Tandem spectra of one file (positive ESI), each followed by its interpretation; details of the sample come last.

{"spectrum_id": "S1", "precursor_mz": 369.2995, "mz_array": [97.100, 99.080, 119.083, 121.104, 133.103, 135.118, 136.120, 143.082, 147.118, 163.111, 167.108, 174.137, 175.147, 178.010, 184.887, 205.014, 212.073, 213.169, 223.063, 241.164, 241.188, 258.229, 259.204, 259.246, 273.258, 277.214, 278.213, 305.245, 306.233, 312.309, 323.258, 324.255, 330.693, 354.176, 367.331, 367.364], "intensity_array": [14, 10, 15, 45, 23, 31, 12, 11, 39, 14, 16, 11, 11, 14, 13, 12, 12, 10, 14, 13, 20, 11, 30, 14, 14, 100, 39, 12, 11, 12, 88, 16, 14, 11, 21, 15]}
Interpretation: Best ion formula, uncertain: C22H41O4+. Some main peaks are unassigned, so the spectrum may be mixed. Retention 10.8 min.

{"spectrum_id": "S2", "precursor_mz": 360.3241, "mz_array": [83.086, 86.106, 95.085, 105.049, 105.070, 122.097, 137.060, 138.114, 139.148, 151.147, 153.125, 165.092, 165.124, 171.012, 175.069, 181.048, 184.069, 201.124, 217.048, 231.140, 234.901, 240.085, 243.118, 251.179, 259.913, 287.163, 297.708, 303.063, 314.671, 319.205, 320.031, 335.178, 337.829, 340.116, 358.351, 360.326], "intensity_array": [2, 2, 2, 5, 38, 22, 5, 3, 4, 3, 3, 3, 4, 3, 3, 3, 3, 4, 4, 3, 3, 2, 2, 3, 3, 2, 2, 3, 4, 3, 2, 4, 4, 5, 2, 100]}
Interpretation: Best ion formula, uncertain: C24H42NO+. Retention 10.8 min.

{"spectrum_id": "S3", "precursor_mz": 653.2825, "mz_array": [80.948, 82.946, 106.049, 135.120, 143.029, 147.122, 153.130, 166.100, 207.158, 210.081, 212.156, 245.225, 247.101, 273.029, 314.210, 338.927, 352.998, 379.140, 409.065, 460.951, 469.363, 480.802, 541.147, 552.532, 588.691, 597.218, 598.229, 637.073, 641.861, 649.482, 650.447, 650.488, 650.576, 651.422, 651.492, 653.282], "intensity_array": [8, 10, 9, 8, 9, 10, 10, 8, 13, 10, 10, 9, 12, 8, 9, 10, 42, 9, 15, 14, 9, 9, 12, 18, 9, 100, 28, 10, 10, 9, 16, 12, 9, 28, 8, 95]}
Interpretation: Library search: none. No formula scored well. Losses from the precursor: C4H8 to 597.218. By mass alone: 106.049 C3H8NO3+. Retention 10.9 min.

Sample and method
Source: Mus musculus
MS platform: maXis
Preparation in this study: Tissue and biofluid extracts analysed by LC-MS/MS on a Bruker maXis qTOF; dilution series and pooled mixes included as quality controls.
Treatment: saline, Streptococcus
Material: feces
Study: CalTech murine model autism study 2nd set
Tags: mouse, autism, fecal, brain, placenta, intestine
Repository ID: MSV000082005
